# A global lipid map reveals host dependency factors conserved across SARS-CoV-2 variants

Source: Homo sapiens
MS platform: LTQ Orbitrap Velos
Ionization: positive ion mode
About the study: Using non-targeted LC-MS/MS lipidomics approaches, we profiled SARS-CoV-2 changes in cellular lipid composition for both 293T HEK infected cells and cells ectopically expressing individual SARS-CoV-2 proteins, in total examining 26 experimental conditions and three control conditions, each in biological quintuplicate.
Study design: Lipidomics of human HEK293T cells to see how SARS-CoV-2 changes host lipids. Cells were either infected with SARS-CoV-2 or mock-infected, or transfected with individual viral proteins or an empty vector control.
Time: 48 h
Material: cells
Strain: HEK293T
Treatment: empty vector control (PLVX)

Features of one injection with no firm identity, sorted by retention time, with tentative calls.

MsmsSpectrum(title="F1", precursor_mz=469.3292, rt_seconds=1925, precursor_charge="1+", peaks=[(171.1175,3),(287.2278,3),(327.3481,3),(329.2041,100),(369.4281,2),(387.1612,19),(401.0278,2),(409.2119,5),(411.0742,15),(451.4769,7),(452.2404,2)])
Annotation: Best ion formula, uncertain: C28H46NaO4+. This scan alone may not settle the call. Much of the strong signal is not assigned to this ion.

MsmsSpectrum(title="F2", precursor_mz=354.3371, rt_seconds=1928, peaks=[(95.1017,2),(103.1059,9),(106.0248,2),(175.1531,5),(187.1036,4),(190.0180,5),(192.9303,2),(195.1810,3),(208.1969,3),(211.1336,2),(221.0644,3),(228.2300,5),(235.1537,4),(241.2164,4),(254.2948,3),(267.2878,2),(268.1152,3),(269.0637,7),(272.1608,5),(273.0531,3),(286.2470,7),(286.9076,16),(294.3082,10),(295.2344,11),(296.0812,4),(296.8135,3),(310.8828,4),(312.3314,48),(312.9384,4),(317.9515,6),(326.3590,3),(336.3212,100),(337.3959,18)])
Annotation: Best ion formula, uncertain: C22H44NO2+. Much of the strong signal is not assigned to this ion.

MsmsSpectrum(title="F3", precursor_mz=212.2012, rt_seconds=1936, precursor_charge="1+", peaks=[(58.0119,4),(69.0885,2),(72.0558,99),(86.0975,100,"C5H12N+"),(124.0590,5),(150.1356,3),(166.1344,4),(178.2293,5),(180.2192,5),(184.1111,3),(195.1956,6)])
Annotation: Best ion formula, uncertain: C13H26NO+. This scan alone may not settle the call.

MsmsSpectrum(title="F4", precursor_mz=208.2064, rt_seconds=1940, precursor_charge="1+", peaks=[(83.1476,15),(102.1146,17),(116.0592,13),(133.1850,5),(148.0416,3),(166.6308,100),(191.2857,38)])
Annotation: Best ion formula, uncertain: C14H26N+. Much of the strong signal is not assigned to this ion.

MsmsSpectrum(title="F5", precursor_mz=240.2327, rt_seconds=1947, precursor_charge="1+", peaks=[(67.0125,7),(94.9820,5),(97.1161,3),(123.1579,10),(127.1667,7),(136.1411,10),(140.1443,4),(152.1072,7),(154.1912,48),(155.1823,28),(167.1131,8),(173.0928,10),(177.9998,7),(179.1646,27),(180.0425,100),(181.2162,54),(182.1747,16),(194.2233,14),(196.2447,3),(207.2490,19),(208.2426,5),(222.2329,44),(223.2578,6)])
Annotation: Best ion formula, uncertain: C15H30NO+. This scan alone may not settle the call. Much of the strong signal is not assigned to this ion.

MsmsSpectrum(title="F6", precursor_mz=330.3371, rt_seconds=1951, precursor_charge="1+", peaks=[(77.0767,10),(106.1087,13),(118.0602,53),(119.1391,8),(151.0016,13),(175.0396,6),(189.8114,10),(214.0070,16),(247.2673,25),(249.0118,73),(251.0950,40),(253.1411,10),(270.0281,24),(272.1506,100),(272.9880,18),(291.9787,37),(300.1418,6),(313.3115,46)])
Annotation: The ion is C20H44NO2+. Much of the strong signal is not assigned to this ion.

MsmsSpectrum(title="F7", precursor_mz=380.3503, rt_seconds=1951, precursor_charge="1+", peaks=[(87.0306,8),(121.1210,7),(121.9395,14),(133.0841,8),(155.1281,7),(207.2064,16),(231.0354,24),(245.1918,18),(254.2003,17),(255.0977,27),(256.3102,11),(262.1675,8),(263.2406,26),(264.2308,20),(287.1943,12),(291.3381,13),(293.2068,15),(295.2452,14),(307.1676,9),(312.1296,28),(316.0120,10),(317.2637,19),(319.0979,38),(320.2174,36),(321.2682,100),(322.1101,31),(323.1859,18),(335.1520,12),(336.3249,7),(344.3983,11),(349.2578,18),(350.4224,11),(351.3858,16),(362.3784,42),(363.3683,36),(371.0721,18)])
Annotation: Best ion formula, uncertain: C22H47NNaO2+. This ion alone may not settle the call. Much of the strong signal is not assigned to this ion.

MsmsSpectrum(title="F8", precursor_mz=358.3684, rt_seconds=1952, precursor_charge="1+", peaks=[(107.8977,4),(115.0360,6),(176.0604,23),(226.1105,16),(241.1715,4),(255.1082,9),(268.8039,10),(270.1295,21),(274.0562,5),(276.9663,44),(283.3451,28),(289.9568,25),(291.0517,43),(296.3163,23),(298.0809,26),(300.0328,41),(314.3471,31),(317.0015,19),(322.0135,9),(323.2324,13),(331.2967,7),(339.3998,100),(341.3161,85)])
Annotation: Best ion formula, uncertain: C22H48NO2+. Much of the strong signal is not assigned to this ion.

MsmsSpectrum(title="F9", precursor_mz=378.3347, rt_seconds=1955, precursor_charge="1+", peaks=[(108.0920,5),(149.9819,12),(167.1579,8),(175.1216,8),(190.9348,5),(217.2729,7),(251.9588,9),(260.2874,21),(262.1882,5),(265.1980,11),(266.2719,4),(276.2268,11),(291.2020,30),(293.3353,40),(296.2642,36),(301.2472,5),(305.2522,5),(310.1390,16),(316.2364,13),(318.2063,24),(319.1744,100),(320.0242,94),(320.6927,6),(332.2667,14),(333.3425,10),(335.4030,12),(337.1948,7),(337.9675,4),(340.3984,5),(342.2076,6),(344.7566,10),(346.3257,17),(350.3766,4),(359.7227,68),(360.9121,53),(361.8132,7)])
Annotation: The ion is C22H45NNaO2+. This ion alone may not settle the call. Much of the strong signal is not assigned to this ion.

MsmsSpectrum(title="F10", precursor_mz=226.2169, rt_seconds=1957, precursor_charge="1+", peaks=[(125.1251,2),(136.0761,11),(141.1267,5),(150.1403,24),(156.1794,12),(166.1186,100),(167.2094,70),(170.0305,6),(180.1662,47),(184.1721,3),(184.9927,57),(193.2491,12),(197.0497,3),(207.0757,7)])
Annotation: Best ion formula, uncertain: C14H28NO+. This scan alone may not settle the call. Much of the strong signal is not assigned to this ion.

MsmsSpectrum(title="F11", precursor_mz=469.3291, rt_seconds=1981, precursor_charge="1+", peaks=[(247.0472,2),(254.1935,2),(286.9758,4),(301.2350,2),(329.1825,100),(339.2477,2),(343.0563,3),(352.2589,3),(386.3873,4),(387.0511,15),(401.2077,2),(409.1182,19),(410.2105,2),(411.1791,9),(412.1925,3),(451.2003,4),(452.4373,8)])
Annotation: Best ion formula, uncertain: C28H46NaO4+. This scan alone may not settle the call. Much of the strong signal is not assigned to this ion.

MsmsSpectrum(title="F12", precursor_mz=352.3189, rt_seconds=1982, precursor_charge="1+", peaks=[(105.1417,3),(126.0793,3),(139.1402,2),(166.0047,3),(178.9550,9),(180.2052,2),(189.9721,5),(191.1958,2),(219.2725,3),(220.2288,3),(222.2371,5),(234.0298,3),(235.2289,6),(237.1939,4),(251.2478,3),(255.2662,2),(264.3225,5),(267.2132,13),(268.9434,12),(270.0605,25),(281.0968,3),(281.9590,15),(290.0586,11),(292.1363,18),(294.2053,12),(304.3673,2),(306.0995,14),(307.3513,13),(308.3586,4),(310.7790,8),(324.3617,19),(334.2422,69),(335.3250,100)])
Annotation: Best ion formula, uncertain: C20H43NNaO2+. This ion alone may not settle the call. Much of the strong signal is not assigned to this ion.

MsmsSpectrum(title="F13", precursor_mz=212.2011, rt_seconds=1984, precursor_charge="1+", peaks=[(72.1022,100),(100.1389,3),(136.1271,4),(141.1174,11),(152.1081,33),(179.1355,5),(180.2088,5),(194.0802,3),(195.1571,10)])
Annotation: Best ion formula, uncertain: C13H26NO+. This scan alone may not settle the call. Much of the strong signal is not assigned to this ion.

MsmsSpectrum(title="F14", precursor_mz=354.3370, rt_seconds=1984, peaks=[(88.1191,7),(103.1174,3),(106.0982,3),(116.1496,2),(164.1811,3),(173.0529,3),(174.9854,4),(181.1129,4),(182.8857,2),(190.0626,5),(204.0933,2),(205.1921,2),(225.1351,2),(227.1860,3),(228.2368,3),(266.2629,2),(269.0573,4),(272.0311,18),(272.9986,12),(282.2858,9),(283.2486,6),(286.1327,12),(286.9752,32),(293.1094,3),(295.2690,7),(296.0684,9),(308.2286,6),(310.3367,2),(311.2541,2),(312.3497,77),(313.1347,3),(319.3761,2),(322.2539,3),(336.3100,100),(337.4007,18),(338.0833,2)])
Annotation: Best ion formula, uncertain: C22H44NO2+. This scan alone may not settle the call. Much of the strong signal is not assigned to this ion.

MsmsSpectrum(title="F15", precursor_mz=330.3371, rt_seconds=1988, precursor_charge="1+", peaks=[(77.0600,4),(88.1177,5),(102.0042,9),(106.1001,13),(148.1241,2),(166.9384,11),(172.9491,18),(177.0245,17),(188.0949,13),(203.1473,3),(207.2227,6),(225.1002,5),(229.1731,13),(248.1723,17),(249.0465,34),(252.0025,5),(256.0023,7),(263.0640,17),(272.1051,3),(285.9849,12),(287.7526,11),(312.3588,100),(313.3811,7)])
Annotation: The ion is C20H44NO2+. Much of the strong signal is not assigned to this ion.

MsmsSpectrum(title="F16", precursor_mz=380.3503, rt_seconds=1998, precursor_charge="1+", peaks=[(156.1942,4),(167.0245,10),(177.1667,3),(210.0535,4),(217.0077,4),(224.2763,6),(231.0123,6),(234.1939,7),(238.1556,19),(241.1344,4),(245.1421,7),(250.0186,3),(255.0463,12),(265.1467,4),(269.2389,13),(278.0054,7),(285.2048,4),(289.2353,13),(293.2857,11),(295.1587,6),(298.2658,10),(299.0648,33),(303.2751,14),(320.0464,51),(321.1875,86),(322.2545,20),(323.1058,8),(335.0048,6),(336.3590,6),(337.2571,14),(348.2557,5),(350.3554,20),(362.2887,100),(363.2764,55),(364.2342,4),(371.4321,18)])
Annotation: The ion is C22H47NNaO2+. This ion alone may not settle the call. Much of the strong signal is not assigned to this ion.
